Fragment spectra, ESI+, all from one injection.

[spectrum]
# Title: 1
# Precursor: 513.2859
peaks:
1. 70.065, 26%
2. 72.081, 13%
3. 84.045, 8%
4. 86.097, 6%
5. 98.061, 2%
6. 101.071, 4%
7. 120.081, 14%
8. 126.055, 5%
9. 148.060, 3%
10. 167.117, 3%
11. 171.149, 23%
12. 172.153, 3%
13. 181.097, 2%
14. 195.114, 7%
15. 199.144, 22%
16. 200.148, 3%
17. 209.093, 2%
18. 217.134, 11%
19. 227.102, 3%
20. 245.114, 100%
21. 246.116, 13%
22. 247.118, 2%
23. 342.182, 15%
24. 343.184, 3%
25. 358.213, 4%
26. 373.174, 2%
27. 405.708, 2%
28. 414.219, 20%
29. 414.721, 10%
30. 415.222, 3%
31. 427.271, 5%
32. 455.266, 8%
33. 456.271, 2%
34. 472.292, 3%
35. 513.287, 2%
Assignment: Low-mass fragments fit 171.149 C9H19N2O+, 86.097 C5H12N+, 84.045 C4H6NO+, 72.081 C4H10N+, 70.065 C4H8N+. Often a marker: 70.065 (proline immonium); isomers are possible. tR 5.5 min.

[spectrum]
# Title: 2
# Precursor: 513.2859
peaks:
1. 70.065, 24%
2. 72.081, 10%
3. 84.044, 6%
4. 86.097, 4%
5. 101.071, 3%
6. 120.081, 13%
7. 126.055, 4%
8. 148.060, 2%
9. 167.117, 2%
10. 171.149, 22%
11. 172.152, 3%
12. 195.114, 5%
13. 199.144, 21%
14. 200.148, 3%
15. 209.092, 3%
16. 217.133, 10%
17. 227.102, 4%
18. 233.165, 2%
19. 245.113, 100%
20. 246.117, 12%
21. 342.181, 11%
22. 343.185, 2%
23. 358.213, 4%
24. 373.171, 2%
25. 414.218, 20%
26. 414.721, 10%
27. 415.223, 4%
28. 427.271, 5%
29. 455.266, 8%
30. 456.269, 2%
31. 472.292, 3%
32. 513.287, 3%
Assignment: Low-mass fragments fit 171.149 C9H19N2O+, 84.044 C4H6NO+, 72.081 C4H10N+, 70.065 C4H8N+. Often a marker: 70.065 (proline immonium); isomers are possible. tR 5.5 min.

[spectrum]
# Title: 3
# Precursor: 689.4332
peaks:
1. 70.065, 16% C4H8N+
2. 86.097, 4% C5H12N+
3. 110.071, 36% C5H8N3+
4. 111.075, 2%
5. 116.070, 3%
6. 120.081, 4%
7. 138.067, 5% C6H8N3O+
8. 155.082, 3%
9. 166.061, 6% C7H8N3O2+
10. 178.134, 7% C10H16N3+
11. 183.149, 19%
12. 184.153, 3%
13. 201.139, 3%
14. 206.129, 3%
15. 211.144, 21% C11H19N2O2+
16. 212.146, 2%
17. 221.103, 2%
18. 223.156, 52% C11H19N4O+
19. 224.158, 7%
20. 226.118, 4%
21. 229.155, 100% C11H21N2O3+
22. 230.157, 11%
23. 234.123, 5% C12H16N3O2+
24. 235.122, 2%
25. 249.098, 5% C11H13N4O3+
26. 251.150, 55% C12H19N4O2+
27. 252.153, 8%
28. 257.129, 3%
29. 269.107, 3%
30. 342.239, 2%
31. 364.234, 7% C18H30N5O3+
32. 428.215, 5%
33. 439.292, 4%
34. 530.298, 7%
35. 687.384, 5%
36. 689.435, 80% C34H57N8O7+ precursor
Assignment: [M+H]+ of C34H56N8O7; a weak lead is CC(C)CC(NC(=O)C1CCCN1C(=O)C(CC(C)C)NC(=O)C1CCCN1C(=O)C(CC(C)C)NC(=O)C(N)Cc1cnc[nH]1)C(=O)O or something close to it. (p = 0.51). tR 5.5 min.
Possible structures for C34H56N8O7 [M+H]+ (probability): 0.31 CC(C)CC(NC(=O)C1CCCN1C(=O)C(CC(C)C)NC(=O)C1CCCN1C(=O)C(CC(C)C)NC(=O)C(N)Cc1cnc[nH]1)C(=O)O | 0.04 CC(C)CC(N)C(=O)NC(Cc1cnc[nH]1)C(=O)NC(CC(C)C)C(=O)N1CCCC1C(=O)NC(CC(C)C)C(=O)N1CCCC1C(=O)O | 0.65 none of these

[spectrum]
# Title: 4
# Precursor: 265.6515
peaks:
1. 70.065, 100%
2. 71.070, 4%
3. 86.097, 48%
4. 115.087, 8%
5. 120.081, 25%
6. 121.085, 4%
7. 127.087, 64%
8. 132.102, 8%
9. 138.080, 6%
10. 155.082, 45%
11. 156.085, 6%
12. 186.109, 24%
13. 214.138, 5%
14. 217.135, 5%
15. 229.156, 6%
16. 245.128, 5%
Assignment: No annotation. tR 5.4 min.

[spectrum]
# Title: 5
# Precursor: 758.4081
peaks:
1. 70.065, 30% C4H8N+
2. 120.081, 5%
3. 141.103, 2%
4. 143.118, 3%
5. 169.097, 6% C8H13N2O2+
6. 171.113, 7% C8H15N2O2+
7. 199.108, 25% C9H15N2O3+
8. 200.110, 2%
9. 217.134, 42% C13H17N2O+
10. 218.137, 6%
11. 227.103, 61%
12. 228.106, 7%
13. 229.119, 16%
14. 229.155, 6% C11H21N2O3+
15. 245.129, 22% C14H17N2O2+
16. 246.132, 4%
17. 247.129, 11%
18. 268.166, 12% C13H22N3O3+
19. 273.160, 3%
20. 316.166, 3%
21. 326.173, 7% C16H20N7O+
22. 344.182, 100%
23. 345.185, 18%
24. 346.187, 3%
25. 374.171, 2%
26. 415.237, 2%
27. 491.251, 6%
28. 530.298, 3%
29. 588.303, 15% C29H42N5O8+
30. 589.307, 5%
31. 758.409, 93% C37H56N7O10+ precursor
Assignment: Ion C37H56N7O10+, likely [M+H]+ of C37H55N7O10; structure open. Likely class: Carboxylic acids and derivatives. (p = 0.86). tR 5.5 min.
Possible structures for C37H55N7O10 [M+H]+ (probability): 0.22 CC(NC(=O)C(N)C(C)C)C(=O)N1CCCC1C(=O)NC(Cc1ccccc1)C(=O)N1CCCC1C(=O)NC(CCC(=O)O)C(=O)NC(C(=O)O)C(C)C (in silico) | 0.78 none of these

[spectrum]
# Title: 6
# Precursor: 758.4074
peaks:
1. 70.065, 34% C4H8N+
2. 120.081, 6%
3. 143.117, 3%
4. 155.081, 2%
5. 169.097, 6% C8H13N2O2+
6. 171.113, 8% C8H15N2O2+
7. 199.108, 27% C9H15N2O3+
8. 200.111, 3%
9. 217.133, 43% C13H17N2O+
10. 218.136, 7%
11. 227.102, 66% C10H15N2O4+
12. 228.106, 8%
13. 229.118, 18% C10H17N2O4+
14. 229.155, 8% C11H21N2O3+
15. 245.128, 24% C14H17N2O2+
16. 246.132, 3%
17. 247.129, 11% C10H19N2O5+
18. 268.166, 12% C13H22N3O3+
19. 273.160, 2%
20. 316.165, 3%
21. 326.171, 7%
22. 344.181, 100%
23. 345.184, 18%
24. 374.169, 2%
25. 415.233, 3%
26. 491.250, 5% C24H35N4O7+
27. 530.298, 3%
28. 588.303, 15% C29H42N5O8+
29. 589.306, 5%
30. 758.408, 94% C37H56N7O10+ precursor
Assignment: Ion C37H56N7O10+, likely [M+H]+ of C37H55N7O10; structure open. Likely class: Carboxylic acids and derivatives. (p = 0.85). tR 5.5 min.
Possible structures for C37H55N7O10 [M+H]+ (probability): 0.22 CC(NC(=O)C(N)C(C)C)C(=O)N1CCCC1C(=O)NC(Cc1ccccc1)C(=O)N1CCCC1C(=O)NC(CCC(=O)O)C(=O)NC(C(=O)O)C(C)C (in silico) | 0.78 none of these

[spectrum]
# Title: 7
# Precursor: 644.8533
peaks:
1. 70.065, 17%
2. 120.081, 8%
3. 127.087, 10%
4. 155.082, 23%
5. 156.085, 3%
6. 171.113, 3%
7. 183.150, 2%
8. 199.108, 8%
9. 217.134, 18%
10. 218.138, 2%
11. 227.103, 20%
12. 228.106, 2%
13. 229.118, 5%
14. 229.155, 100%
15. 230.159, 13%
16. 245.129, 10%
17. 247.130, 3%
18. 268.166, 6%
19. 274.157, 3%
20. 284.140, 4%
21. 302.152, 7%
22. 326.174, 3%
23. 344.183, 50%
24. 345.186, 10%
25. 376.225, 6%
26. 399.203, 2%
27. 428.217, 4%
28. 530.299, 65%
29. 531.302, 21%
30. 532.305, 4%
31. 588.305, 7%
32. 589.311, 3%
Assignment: Low-mass fragments fit 127.087 C6H11N2O+, 70.065 C4H8N+. Often a marker: 70.065 (proline immonium); isomers are possible. tR 5.4 min.

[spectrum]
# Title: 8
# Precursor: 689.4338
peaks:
1. 70.065, 15% C4H8N+
2. 86.096, 3%
3. 110.071, 31% C5H8N3+
4. 111.073, 3%
5. 116.070, 3%
6. 120.080, 3%
7. 127.087, 2%
8. 138.066, 5% C6H8N3O+
9. 155.082, 3%
10. 166.061, 5% C7H8N3O2+
11. 178.134, 8% C10H16N3+
12. 183.149, 20%
13. 206.129, 3%
14. 211.144, 17% C11H19N2O2+
15. 212.146, 2%
16. 221.104, 2%
17. 223.155, 50% C11H19N4O+
18. 224.158, 6%
19. 226.118, 2%
20. 229.155, 100% C11H21N2O3+
21. 230.158, 11%
22. 234.124, 4% C12H16N3O2+
23. 235.121, 2%
24. 249.098, 4% C11H13N4O3+
25. 251.150, 52% C12H19N4O2+
26. 252.153, 8%
27. 342.240, 3%
28. 364.235, 5% C18H30N5O3+
29. 428.214, 5% C18H30N5O7+
30. 439.291, 3%
31. 461.286, 2%
32. 530.299, 5%
33. 687.380, 3%
34. 689.435, 69% C34H57N8O7+ precursor
Assignment: [M+H]+ of C34H56N8O7; a weak lead is CC(C)CC(NC(=O)C1CCCN1C(=O)C(CC(C)C)NC(=O)C1CCCN1C(=O)C(CC(C)C)NC(=O)C(N)Cc1cnc[nH]1)C(=O)O or something close to it. (p = 0.51). tR 5.5 min.
Possible structures for C34H56N8O7 [M+H]+ (probability): 0.31 CC(C)CC(NC(=O)C1CCCN1C(=O)C(CC(C)C)NC(=O)C1CCCN1C(=O)C(CC(C)C)NC(=O)C(N)Cc1cnc[nH]1)C(=O)O | 0.04 CC(C)CC(N)C(=O)NC(Cc1cnc[nH]1)C(=O)NC(CC(C)C)C(=O)N1CCCC1C(=O)NC(CC(C)C)C(=O)N1CCCC1C(=O)O | 0.65 none of these

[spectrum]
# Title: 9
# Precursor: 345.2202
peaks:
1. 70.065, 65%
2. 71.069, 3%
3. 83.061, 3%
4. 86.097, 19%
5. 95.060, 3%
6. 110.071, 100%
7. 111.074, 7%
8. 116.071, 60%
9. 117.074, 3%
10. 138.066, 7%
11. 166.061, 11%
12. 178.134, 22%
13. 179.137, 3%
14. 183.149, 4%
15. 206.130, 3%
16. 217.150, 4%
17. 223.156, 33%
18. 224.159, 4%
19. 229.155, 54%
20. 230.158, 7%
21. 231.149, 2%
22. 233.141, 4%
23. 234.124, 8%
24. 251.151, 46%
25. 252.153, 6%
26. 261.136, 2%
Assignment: Low-mass fragments fit 116.071 C5H10NO2+, 86.097 C5H12N+, 70.065 C4H8N+. Often a marker: 86.097 (leucine or isoleucine immonium), 70.065 (proline immonium); isomers are possible. tR 5.5 min.

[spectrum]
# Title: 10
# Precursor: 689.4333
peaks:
1. 70.065, 11% C4H8N+
2. 86.096, 3%
3. 110.071, 34% C5H8N3+
4. 111.074, 2%
5. 138.066, 5% C6H8N3O+
6. 166.061, 5% C7H8N3O2+
7. 178.134, 9% C10H16N3+
8. 183.149, 19%
9. 184.152, 2%
10. 206.128, 3%
11. 211.144, 16% C11H19N2O2+
12. 212.146, 3%
13. 223.155, 55% C11H19N4O+
14. 224.159, 7%
15. 229.155, 100% C11H21N2O3+
16. 230.158, 13%
17. 234.125, 4%
18. 249.099, 3%
19. 251.150, 52% C12H19N4O2+
20. 252.153, 7%
21. 342.239, 3%
22. 364.235, 6%
23. 428.216, 2%
24. 439.292, 5%
25. 461.287, 3%
26. 530.296, 3%
27. 687.383, 3%
28. 689.434, 80% C34H57N8O7+ precursor
Assignment: [M+H]+ of C34H56N8O7; a weak lead is CC(C)CC(NC(=O)C1CCCN1C(=O)C(CC(C)C)NC(=O)C1CCCN1C(=O)C(CC(C)C)NC(=O)C(N)Cc1cnc[nH]1)C(=O)O or something close to it. (p = 0.51). tR 5.5 min.
Possible structures for C34H56N8O7 [M+H]+ (probability): 0.31 CC(C)CC(NC(=O)C1CCCN1C(=O)C(CC(C)C)NC(=O)C1CCCN1C(=O)C(CC(C)C)NC(=O)C(N)Cc1cnc[nH]1)C(=O)O | 0.04 CC(C)CC(N)C(=O)NC(Cc1cnc[nH]1)C(=O)NC(CC(C)C)C(=O)N1CCCC1C(=O)NC(CC(C)C)C(=O)N1CCCC1C(=O)O | 0.65 none of these

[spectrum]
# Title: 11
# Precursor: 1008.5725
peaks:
1. 101.071, 4% C4H9N2O+
2. 169.133, 3% C9H17N2O+
3. 197.128, 5% C10H17N2O2+
4. 226.119, 14% C10H16N3O3+
5. 229.154, 2% C11H21N2O3+
6. 230.113, 16%
7. 243.139, 3%
8. 325.188, 13%
9. 326.190, 2%
10. 329.182, 4%
11. 339.203, 17%
12. 340.206, 3%
13. 342.203, 2%
14. 356.220, 4%
15. 371.193, 3%
16. 410.276, 4%
17. 438.272, 13%
18. 439.275, 4%
19. 455.287, 3%
20. 468.246, 22%
21. 469.249, 4%
22. 539.319, 4%
23. 553.336, 2%
24. 567.315, 30%
25. 568.319, 8%
26. 581.331, 13%
27. 582.333, 4%
28. 652.404, 7%
29. 653.408, 3%
30. 680.398, 31%
31. 681.402, 11%
32. 682.405, 2%
33. 751.474, 3%
34. 779.467, 13%
35. 780.470, 6%
36. 1008.572, 100% C46H78N11O14+ precursor
Assignment: [M+H]+ of C46H77N11O14; a weak lead is CCC(C)C(NC(=O)C(CCC(=O)O)NC(=O)C(CC(C)C)NC(=O)C(CCC(N)=O)NC(=O)C1CCCN1C(=O)C(N)C(C)C)C(=O)NC(C(=O)N1CCCC1C(=O)NC(CC(N)=O)C(=O)O)C(C)C or something close to it. (p = 0.51). tR 5.5 min.
Possible structures for C46H77N11O14 [M+H]+ (probability): 0.26 CCC(C)C(NC(=O)C(CCC(=O)O)NC(=O)C(CC(C)C)NC(=O)C(CCC(N)=O)NC(=O)C1CCCN1C(=O)C(N)C(C)C)C(=O)NC(C(=O)N1CCCC1C(=O)NC(CC(N)=O)C(=O)O)C(C)C | 0.74 none of these

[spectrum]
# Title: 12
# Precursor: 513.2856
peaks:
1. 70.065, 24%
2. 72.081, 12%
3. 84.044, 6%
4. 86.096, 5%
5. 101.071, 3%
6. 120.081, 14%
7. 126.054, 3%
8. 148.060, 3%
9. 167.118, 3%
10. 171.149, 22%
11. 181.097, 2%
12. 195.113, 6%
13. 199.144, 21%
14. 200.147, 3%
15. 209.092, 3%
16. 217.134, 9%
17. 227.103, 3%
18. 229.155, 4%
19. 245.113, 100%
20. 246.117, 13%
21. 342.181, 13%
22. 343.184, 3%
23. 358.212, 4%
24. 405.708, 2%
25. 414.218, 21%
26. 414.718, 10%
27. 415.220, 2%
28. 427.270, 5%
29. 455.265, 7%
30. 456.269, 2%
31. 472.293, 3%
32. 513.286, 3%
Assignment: Low-mass fragments fit 171.149 C9H19N2O+, 84.044 C4H6NO+, 72.081 C4H10N+, 70.065 C4H8N+. Often a marker: 70.065 (proline immonium); isomers are possible. tR 5.5 min.

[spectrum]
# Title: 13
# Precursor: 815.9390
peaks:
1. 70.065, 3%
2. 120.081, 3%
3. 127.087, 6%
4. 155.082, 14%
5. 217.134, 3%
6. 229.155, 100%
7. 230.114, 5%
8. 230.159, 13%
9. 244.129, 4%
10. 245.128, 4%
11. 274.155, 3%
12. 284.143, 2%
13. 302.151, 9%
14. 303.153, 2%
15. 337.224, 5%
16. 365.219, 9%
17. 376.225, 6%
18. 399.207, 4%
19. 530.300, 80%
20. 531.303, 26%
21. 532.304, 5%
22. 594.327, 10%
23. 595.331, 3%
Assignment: Low-mass fragments fit 155.082 C7H11N2O2+, 127.087 C6H11N2O+. tR 5.4 min.

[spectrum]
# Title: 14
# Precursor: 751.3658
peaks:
1. 70.065, 30% C4H8N+
2. 72.081, 8% C4H10N+
3. 86.096, 4% C5H12N+
4. 120.082, 6%
5. 127.087, 4% C6H11N2O+
6. 136.075, 17% C8H10NO+
7. 155.082, 8% C7H11N2O2+
8. 166.086, 17% C9H12NO2+
9. 169.133, 22% C9H17N2O+
10. 181.098, 6% C9H13N2O2+
11. 183.149, 4%
12. 197.129, 24%
13. 198.129, 5%
14. 199.107, 4% C9H15N2O3+
15. 209.092, 8% C10H13N2O3+
16. 215.139, 19% C10H19N2O3+
17. 226.118, 8% C10H16N3O3+
18. 229.155, 21% C11H21N2O3+
19. 233.128, 27% C13H17N2O2+
20. 234.132, 4%
21. 261.124, 37% C14H17N2O3+
22. 262.127, 4%
23. 263.139, 37% C14H19N2O3+
24. 264.143, 4%
25. 298.177, 4%
26. 326.171, 24% C15H24N3O5+
27. 327.174, 4%
28. 340.162, 9%
29. 342.182, 6%
30. 343.193, 4%
31. 360.192, 9% C19H26N3O4+
32. 374.171, 4% C19H24N3O5+
33. 489.236, 10%
34. 530.299, 11% C32H40N3O4+
35. 653.364, 14% C34H49N6O7+ loss of C4H2O3
36. 751.367, 100% C38H51N6O10+ precursor
Assignment: [M+H]+ of C38H50N6O10; a weak lead is CC(C)C(NC(=O)C1CCCN1C(=O)C(N)Cc1ccc(O)cc1)C(=O)NC(CCC(=O)O)C(=O)N1CCCC1C(=O)NC(Cc1ccccc1)C(=O)O or something close to it. (p = 0.50). tR 5.5 min.
Possible structures for C38H50N6O10 [M+H]+ (probability): 0.50 CC(C)C(NC(=O)C1CCCN1C(=O)C(N)Cc1ccc(O)cc1)C(=O)NC(CCC(=O)O)C(=O)N1CCCC1C(=O)NC(Cc1ccccc1)C(=O)O | 0.04 CC(C)C(NC(=O)C(N)Cc1ccc(O)cc1)C(=O)N1CCCC1C(=O)NC(CCC(=O)O)C(=O)N1CCCC1C(=O)NC(Cc1ccccc1)C(=O)O | 0.46 none of these

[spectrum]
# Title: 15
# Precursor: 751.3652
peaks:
1. 70.065, 33% C4H8N+
2. 72.081, 8% C4H10N+
3. 120.080, 7%
4. 136.076, 19% C8H10NO+
5. 155.081, 5% C7H11N2O2+
6. 166.086, 16% C9H12NO2+
7. 169.133, 23% C9H17N2O+
8. 181.096, 8% C9H13N2O2+
9. 197.128, 29% C10H17N2O2+
10. 198.132, 4%
11. 209.092, 11% C10H13N2O3+
12. 215.139, 11% C10H19N2O3+
13. 217.134, 3% C13H17N2O+
14. 226.119, 10% C10H16N3O3+
15. 229.154, 16% C11H21N2O3+
16. 233.128, 26% C13H17N2O2+
17. 234.131, 5%
18. 261.123, 36% C14H17N2O3+
19. 262.126, 7%
20. 263.139, 43% C14H19N2O3+
21. 264.142, 6%
22. 293.114, 3% C15H13N6O+
23. 298.176, 3% C14H24N3O4+
24. 326.171, 25% C15H24N3O5+
25. 327.176, 4%
26. 340.163, 4%
27. 342.180, 8% C19H24N3O3+
28. 343.197, 6%
29. 360.193, 8%
30. 374.171, 3% C19H24N3O5+
31. 461.241, 3%
32. 489.235, 10%
33. 490.237, 3%
34. 530.298, 10%
35. 653.359, 7%
36. 751.366, 100% C38H51N6O10+ precursor
Assignment: [M+H]+ of C38H50N6O10; a weak lead is CC(C)C(NC(=O)C1CCCN1C(=O)C(N)Cc1ccc(O)cc1)C(=O)NC(CCC(=O)O)C(=O)N1CCCC1C(=O)NC(Cc1ccccc1)C(=O)O or something close to it. (p = 0.50). tR 5.5 min.
Possible structures for C38H50N6O10 [M+H]+ (probability): 0.50 CC(C)C(NC(=O)C1CCCN1C(=O)C(N)Cc1ccc(O)cc1)C(=O)NC(CCC(=O)O)C(=O)N1CCCC1C(=O)NC(Cc1ccccc1)C(=O)O | 0.04 CC(C)C(NC(=O)C(N)Cc1ccc(O)cc1)C(=O)N1CCCC1C(=O)NC(CCC(=O)O)C(=O)N1CCCC1C(=O)NC(Cc1ccccc1)C(=O)O | 0.46 none of these

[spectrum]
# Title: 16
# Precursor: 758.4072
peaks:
1. 70.065, 28% C4H8N+
2. 120.081, 5%
3. 143.118, 3%
4. 169.097, 6% C8H13N2O2+
5. 171.113, 8% C8H15N2O2+
6. 199.108, 29% C9H15N2O3+
7. 200.111, 2%
8. 217.134, 44% C13H17N2O+
9. 218.137, 6%
10. 227.103, 66%
11. 228.106, 7%
12. 229.118, 17% C10H17N2O4+
13. 229.155, 7% C11H21N2O3+
14. 245.128, 23% C14H17N2O2+
15. 246.131, 3%
16. 247.129, 10%
17. 268.166, 12% C13H22N3O3+
18. 273.160, 2%
19. 316.166, 3%
20. 326.171, 6%
21. 344.182, 100%
22. 345.185, 18%
23. 415.234, 3%
24. 491.253, 5% C29H35N2O5+
25. 530.299, 3%
26. 588.304, 14%
27. 589.308, 5%
28. 758.409, 94% C37H56N7O10+ precursor
Assignment: Ion C37H56N7O10+, likely [M+H]+ of C37H55N7O10; structure open. Likely class: Carboxylic acids and derivatives. (p = 0.85). tR 5.4 min.
Possible structures for C37H55N7O10 [M+H]+ (probability): 0.22 CC(NC(=O)C(N)C(C)C)C(=O)N1CCCC1C(=O)NC(Cc1ccccc1)C(=O)N1CCCC1C(=O)NC(CCC(=O)O)C(=O)NC(C(=O)O)C(C)C (in silico) | 0.78 none of these

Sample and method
MS platform: impact
Medium: LB
Time: 24 h
Extract: solid-phase extraction
Run type: medium control
Dataset: Burkholderia trimethoprim LB
